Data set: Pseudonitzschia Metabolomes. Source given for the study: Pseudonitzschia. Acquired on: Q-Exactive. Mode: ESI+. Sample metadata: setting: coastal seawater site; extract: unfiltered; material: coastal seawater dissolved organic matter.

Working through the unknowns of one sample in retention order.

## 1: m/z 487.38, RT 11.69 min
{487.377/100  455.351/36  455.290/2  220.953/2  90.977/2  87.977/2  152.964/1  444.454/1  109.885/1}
No annotation.

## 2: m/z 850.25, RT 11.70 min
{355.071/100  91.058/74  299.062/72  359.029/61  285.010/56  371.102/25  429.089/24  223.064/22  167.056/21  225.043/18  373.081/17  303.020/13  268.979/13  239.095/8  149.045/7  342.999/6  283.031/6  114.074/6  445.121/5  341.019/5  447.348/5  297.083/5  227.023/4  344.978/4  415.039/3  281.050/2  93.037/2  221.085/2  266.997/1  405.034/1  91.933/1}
Likely siloxane background ion.

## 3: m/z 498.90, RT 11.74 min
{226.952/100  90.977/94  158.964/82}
Probably not a sample metabolite as such: salt cluster ion, C7H3O10F6Na6+.

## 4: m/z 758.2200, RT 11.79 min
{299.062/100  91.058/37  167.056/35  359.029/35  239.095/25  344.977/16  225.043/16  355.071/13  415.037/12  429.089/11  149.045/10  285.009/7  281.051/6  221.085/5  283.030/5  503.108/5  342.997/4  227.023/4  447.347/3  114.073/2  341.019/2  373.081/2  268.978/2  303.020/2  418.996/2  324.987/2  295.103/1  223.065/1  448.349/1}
Likely siloxane background ion.

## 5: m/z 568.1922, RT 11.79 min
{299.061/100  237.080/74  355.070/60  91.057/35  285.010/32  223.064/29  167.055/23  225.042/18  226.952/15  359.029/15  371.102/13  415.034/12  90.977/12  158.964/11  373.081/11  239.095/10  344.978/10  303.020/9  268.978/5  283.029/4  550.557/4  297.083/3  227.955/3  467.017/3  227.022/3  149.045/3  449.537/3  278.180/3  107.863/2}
Likely siloxane background ion.

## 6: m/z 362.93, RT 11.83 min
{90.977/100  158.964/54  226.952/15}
Probably not a sample metabolite as such: salt cluster ion, C2H9O10SNa6+.

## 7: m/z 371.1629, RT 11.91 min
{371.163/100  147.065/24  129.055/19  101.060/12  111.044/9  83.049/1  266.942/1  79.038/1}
Likely siloxane background ion. This scan alone may not settle the call.

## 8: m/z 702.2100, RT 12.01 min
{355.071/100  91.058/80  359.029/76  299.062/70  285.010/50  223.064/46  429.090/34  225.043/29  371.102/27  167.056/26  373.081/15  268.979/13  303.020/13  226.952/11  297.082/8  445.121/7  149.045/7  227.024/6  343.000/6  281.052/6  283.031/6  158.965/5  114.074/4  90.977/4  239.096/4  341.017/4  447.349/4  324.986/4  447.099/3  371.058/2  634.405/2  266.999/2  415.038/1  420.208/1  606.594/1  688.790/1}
Likely siloxane background ion.
